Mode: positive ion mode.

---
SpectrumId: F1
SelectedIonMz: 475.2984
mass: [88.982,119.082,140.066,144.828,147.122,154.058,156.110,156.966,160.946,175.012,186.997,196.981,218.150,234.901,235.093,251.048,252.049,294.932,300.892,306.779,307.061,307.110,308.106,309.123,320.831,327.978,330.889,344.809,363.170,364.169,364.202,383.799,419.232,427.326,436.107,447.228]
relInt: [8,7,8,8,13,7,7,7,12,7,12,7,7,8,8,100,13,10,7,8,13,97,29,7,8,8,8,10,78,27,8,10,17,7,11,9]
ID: Ion formula probably C28H44O4P+. Likely class: Organic phosphoric acids and derivatives. Estimated probability 0.61. It comes off at 489 s.
Fragment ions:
307.110: C16H20O4P+
309.123: C16H22O4P+
363.170: C20H28O4P+
419.232: C24H36O4P+ loss of C4H8
Candidates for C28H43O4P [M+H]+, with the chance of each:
CC(C)(C)CC(C)(C)c1ccc(OP(=O)(O)Oc2ccc(C(C)(C)CC(C)(C)C)cc2)cc1: 0.34
bis(4-octylphenyl) hydrogen phosphate, CCCCCCCCc1ccc(OP(=O)(O)Oc2ccc(CCCCCCCC)cc2)cc1: 0.04
bis(4-tert-butylphenyl) 2-ethylhexyl phosphate, CCCCC(CC)COP(=O)(Oc1ccc(C(C)(C)C)cc1)Oc1ccc(C(C)(C)C)cc1: 0.04
none of these: 0.58

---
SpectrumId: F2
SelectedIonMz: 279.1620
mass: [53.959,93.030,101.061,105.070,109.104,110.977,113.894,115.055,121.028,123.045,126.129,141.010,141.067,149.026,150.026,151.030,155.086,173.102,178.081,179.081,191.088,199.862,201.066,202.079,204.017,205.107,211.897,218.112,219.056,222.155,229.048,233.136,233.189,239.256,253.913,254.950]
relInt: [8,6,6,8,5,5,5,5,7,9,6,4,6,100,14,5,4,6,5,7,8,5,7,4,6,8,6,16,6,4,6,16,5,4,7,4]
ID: Ion formula probably C16H23O4+. Much of the strong signal is not assigned to this ion. It comes off at 552 s.

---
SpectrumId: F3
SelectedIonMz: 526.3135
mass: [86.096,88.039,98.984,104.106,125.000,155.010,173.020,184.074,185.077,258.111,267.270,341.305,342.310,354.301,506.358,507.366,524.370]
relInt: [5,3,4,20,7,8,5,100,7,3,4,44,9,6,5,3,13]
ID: Tentatively the lipid LPS 18:0 (C24H48NO9P, [M+H]+). Estimated probability 0.57. It comes off at 428 s.
Fragment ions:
86.096: C5H12N+
98.984: H4O4P+
104.106: C5H14NO+
125.000: C2H6O4P+
155.010: C3H8O5P+
173.020: C3H10O6P+
184.074: C5H15NO4P+
341.305: C21H41O3+
354.301: C21H40NO3+

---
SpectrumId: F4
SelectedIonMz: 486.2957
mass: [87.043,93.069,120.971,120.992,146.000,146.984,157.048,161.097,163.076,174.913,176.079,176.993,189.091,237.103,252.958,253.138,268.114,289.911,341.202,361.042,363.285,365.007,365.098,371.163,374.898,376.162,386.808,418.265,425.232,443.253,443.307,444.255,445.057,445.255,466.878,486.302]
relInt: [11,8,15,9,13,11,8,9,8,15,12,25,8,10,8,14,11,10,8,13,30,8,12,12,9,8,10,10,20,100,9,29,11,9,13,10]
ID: Ion formula probably C23H46NNaO6P+. Estimated probability 0.54. It comes off at 410 s.
Fragment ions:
146.984: C4H4O4P+
161.097: C11H13O+
163.076: C10H11O2+
176.993: C3H7NaO5P+
363.285: C21H40NaO3+
371.163: C16H29NaO6P+
443.253: C21H41NaO6P+ loss of C2H5N
486.302: precursor

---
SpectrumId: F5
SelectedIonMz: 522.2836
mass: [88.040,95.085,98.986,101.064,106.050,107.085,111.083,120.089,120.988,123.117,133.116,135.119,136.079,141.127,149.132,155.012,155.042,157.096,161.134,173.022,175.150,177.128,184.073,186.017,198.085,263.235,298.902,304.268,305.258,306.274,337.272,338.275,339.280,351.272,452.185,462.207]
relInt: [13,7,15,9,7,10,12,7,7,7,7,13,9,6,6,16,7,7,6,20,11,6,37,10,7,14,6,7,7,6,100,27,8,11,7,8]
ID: Likely the lipid LPS 18:2 (C24H44NO9P, [M+H]+). Estimated probability 0.74. It comes off at 377 s.
Fragment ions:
88.040: C3H6NO2+
95.085: C7H11+
98.986: H4O4P+
106.050: C3H8NO3+
107.085: C8H11+
123.117: C9H15+
135.119: C10H15+
141.127: C9H17O+
149.132: C11H17+
161.134: C12H17+
175.150: C13H19+
177.128: C12H17O+
184.073: C5H15NO4P+
337.272: C21H37O3+
351.272: C18H39O6+

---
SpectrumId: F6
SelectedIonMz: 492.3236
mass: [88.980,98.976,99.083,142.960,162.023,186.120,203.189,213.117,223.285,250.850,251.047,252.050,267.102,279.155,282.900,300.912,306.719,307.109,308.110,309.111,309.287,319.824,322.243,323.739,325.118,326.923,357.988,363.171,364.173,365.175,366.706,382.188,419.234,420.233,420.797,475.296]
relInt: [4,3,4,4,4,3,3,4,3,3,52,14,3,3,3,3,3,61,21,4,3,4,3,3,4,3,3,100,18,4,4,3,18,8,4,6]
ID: Tentatively bis(2,4-ditert-butylphenyl) hydrogen phosphate, CC(C)(C)c1ccc(OP(=O)(O)Oc2ccc(C(C)(C)C)cc2C(C)(C)C)c(C(C)(C)C)c1 (C28H43O4P, [M+NH4]+). Likely class: Organic phosphoric acids and derivatives. Estimated probability 0.60. It comes off at 492 s.
Fragment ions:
251.047: C12H12O4P+
307.109: C16H20O4P+
363.171: C20H28O4P+
419.234: C24H36O4P+ loss of C4H11N
420.233: C23H35NO4P+ loss of C5H12
475.296: C28H44O4P+ loss of NH3
Candidates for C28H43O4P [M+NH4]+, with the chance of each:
bis(2,4-ditert-butylphenyl) hydrogen phosphate, CC(C)(C)c1ccc(OP(=O)(O)Oc2ccc(C(C)(C)C)cc2C(C)(C)C)c(C(C)(C)C)c1: 0.60
bis(2,6-ditert-butylphenyl) hydrogen phosphate, CC(C)(C)c1cccc(C(C)(C)C)c1OP(=O)(O)Oc1c(C(C)(C)C)cccc1C(C)(C)C: 0.04
bis(3,5-ditert-butylphenyl) hydrogen phosphate, CC(C)(C)c1cc(OP(=O)(O)Oc2cc(C(C)(C)C)cc(C(C)(C)C)c2)cc(C(C)(C)C)c1: 0.03
none of these: 0.33

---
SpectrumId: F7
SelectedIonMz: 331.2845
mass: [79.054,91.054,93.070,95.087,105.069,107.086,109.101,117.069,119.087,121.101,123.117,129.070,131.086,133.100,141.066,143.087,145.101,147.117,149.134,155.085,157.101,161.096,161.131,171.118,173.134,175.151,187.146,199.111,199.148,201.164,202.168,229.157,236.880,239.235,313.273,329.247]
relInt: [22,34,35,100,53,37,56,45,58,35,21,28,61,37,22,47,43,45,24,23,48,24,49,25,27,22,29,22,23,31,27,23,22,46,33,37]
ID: Ion formula probably C19H39O4+. Estimated probability 0.54. It comes off at 474 s.
Fragment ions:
79.054: C6H7+
91.054: C7H7+
93.070: C7H9+
95.087: C7H11+
105.069: C8H9+
107.086: C8H11+
109.101: C8H13+
117.069: C9H9+
119.087: C9H11+
121.101: C9H13+
123.117: C9H15+
131.086: C10H11+
145.101: C11H13+
147.117: C11H15+
149.134: C11H17+
173.134: C13H17+
239.235: C16H31O+ loss of C3H8O3
313.273: C19H37O3+ loss of H2O

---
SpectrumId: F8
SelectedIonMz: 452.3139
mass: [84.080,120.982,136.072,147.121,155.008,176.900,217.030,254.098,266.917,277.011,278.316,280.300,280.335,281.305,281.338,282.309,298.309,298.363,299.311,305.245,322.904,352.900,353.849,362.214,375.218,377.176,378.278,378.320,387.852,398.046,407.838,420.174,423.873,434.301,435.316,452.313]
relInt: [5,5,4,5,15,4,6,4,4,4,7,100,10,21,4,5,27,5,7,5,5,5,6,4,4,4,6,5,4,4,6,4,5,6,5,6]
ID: Ion formula probably C22H47NO6P+. Estimated probability 0.56. It comes off at 412 s.
Fragment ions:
84.080: C5H10N+
280.300: C19H38N+
298.309: C19H40NO+
305.245: C20H33O2+
378.278: C19H41NO4P+ loss of C3H6O2
434.301: C22H45NO5P+ loss of H2O
452.313: precursor

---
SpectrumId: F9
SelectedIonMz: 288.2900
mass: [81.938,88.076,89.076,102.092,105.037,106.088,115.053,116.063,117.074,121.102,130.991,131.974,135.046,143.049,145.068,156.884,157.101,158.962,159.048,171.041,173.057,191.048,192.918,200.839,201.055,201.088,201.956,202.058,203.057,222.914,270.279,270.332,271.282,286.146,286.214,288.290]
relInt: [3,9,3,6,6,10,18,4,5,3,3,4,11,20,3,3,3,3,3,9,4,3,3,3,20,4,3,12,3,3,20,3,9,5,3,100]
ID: Ion formula probably C17H38NO2+. It comes off at 334 s.

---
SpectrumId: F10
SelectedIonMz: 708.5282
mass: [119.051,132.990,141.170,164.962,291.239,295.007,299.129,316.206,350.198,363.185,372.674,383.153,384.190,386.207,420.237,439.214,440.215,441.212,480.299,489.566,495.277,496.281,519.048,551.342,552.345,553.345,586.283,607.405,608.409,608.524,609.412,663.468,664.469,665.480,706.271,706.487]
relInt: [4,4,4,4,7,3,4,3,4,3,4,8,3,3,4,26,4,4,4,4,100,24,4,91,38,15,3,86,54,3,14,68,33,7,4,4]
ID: Formula candidates: C37H74NO11+ (score 0.28, explains 85%). Losses from the precursor: C2H7N to 663.468. It comes off at 658 s.

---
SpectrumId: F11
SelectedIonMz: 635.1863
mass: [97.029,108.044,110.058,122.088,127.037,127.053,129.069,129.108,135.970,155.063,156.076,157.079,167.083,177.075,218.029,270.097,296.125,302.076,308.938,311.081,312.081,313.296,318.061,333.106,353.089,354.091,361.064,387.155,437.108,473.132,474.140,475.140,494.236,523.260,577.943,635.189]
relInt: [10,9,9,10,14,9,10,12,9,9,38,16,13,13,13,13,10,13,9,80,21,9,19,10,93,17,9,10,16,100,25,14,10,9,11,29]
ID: Tentatively COc1cc(NS(=O)(=O)c2ccc(NC3OC(CO)C(OC4OC(CO)C(O)C(O)C4O)C(O)C3O)cc2)nc(OC)n1 or a related isomer (C24H34N4O14S, [M+H]+). Estimated probability 0.69. It comes off at 186 s.
Fragment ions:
97.029: C5H5O2+
108.044: C6H6NO+
127.053: C10H7+
129.069: C10H9+
135.970: C2H2NO4S+
155.063: C7H11N2S+
156.076: C6H10N3O2+
167.083: C8H11N2O2+
308.938: C4H5O14S+
311.081: C12H15N4O4S+
635.189: precursor
Candidates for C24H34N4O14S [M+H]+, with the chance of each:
COc1cc(NS(=O)(=O)c2ccc(NC3OC(CO)C(OC4OC(CO)C(O)C(O)C4O)C(O)C3O)cc2)nc(OC)n1: 0.69
none of these: 0.31

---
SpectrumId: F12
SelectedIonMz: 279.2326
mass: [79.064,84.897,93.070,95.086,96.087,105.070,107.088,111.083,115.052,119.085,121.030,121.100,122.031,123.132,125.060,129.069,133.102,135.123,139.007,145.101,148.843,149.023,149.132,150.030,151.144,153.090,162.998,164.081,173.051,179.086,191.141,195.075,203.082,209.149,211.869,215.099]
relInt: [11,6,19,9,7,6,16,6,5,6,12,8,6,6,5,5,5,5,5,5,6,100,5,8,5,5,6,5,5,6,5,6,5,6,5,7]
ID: The ion is C18H31O2+. A better scan would help confirm this. Much of the strong signal is not assigned to this ion. It comes off at 463 s.

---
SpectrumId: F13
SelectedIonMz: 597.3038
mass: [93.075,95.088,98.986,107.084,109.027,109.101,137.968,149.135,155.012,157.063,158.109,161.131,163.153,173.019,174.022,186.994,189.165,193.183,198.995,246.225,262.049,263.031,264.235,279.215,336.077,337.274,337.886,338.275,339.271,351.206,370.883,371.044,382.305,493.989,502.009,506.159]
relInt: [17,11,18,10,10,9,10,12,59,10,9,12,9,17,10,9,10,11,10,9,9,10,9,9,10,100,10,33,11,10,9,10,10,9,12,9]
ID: Ion formula probably C27H50O12P+. Likely class: Glycerophospholipids. Estimated probability 0.78. It comes off at 372 s.
Fragment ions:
98.986: H4O4P+
109.027: C6H5O2+
109.101: C8H13+
157.063: C4H14O4P+
189.165: C14H21+
263.031: C9H12O7P+
279.215: C14H31O5+
337.274: C21H37O3+
339.271: C24H35O+

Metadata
Sample origin: Homo sapiens
Acquired on: maXis
Material: breast milk
Method: RPLC positive mode, maXis impact HD
Study: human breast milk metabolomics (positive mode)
Keywords: breast milk, prenatal, drugs
Repository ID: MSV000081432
